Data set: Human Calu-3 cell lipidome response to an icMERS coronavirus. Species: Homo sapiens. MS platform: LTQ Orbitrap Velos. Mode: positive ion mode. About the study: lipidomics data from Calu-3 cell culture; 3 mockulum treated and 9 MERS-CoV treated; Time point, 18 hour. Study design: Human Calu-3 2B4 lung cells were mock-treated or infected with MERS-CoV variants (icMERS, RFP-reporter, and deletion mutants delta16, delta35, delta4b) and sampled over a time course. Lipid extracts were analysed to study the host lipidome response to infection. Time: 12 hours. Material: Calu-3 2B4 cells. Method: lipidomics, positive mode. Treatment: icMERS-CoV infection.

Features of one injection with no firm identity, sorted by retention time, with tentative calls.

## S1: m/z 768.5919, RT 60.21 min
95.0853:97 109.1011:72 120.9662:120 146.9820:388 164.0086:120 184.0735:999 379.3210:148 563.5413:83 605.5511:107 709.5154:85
Fragments with one fitting formula: 109.1011 C8H13+, 95.0853 C7H11+. No confident formula. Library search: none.

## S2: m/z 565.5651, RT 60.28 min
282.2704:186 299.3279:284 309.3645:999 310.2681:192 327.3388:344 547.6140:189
Ion formula C36H73N2O2+; adduct and structure open. A better scan would help confirm this. Some main peaks are unassigned, so the spectrum may be mixed.

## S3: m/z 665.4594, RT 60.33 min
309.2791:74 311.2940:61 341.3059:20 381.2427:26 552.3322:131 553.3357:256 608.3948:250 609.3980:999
Precursor loses C4H8 to 609.3980. Candidate ion formulas, none certain: C38H65O9+ 0.76. The first would be C38H64O9 as [M+H]+. If C38H65O9+: fragments: 609.3980 C34H57O9+, 553.3357 C30H49O9+, 311.2940 C20H39O2+, 309.2791 C20H37O2+. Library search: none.

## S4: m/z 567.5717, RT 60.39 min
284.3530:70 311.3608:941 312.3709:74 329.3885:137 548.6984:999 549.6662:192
Tentative composition C36H73N2O2+. The selected precursor is its M+2 isotope peak.

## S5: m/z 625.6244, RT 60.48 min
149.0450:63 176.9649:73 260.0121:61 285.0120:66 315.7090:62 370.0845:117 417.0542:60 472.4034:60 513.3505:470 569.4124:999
Reads as inorganic or metal-containing ion. A better scan would help confirm this.

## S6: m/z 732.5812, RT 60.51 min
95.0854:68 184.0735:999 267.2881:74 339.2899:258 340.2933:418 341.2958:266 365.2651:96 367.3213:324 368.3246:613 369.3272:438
Fragments with one fitting formula: 95.0854 C7H11+. No confident formula. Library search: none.

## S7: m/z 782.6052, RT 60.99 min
146.9820:744 184.0735:999[C5H15NO4P+] 236.2377:788[C16H30N+] 264.2689:240[C18H34N+] 389.3054:183[C25H41O3+] 390.3091:331 391.3120:241 577.5161:337 599.5000:440 641.5881:484[C43H77O3+]
Tentative composition C45H85NO7P+. Class: Glycerophospholipids.

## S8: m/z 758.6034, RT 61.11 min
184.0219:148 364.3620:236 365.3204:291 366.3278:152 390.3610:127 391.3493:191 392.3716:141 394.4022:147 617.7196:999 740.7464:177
Tentative composition C43H85NO7P+. A better scan would help confirm this. Some main peaks are unassigned, so the spectrum may be mixed.

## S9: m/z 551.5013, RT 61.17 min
95.0853:290[C7H11+] 97.1010:97[C7H13+] 109.1011:227[C8H13+] 123.1168:138[C9H15+] 137.1326:71[C10H17+] 221.2265:40[C16H29+] 239.2370:228[C16H31O+] 439.2035:38 495.2661:69 551.5030:999[precursor]
Ion formula C35H67O4+; adduct and structure open. Class: Glycerolipids.

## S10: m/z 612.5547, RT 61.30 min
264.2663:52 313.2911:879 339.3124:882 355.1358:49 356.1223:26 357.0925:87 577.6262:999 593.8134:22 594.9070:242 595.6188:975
Tentative composition C37H74NO5+. Some main peaks are unassigned, so the spectrum may be mixed.

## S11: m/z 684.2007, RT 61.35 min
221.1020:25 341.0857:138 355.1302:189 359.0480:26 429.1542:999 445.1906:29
Reads as siloxane background ion. A better scan would help confirm this.

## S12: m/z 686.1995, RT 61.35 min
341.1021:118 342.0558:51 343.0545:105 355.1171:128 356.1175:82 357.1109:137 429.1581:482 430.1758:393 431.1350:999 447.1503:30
Reads as siloxane background ion. A better scan would help confirm this.

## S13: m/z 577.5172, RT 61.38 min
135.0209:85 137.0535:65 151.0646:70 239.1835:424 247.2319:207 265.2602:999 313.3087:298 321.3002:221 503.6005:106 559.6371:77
Ion formula C37H69O4+; adduct and structure open. A better scan would help confirm this.

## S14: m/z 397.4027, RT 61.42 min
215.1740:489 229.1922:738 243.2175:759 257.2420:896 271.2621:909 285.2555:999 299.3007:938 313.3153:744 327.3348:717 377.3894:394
Tentative composition C26H53O2+. Some main peaks are unassigned, so the spectrum may be mixed.

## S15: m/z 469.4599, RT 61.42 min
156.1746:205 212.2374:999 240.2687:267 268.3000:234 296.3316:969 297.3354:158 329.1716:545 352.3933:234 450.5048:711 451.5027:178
Tentative composition C30H61O3+. A better scan would help confirm this.
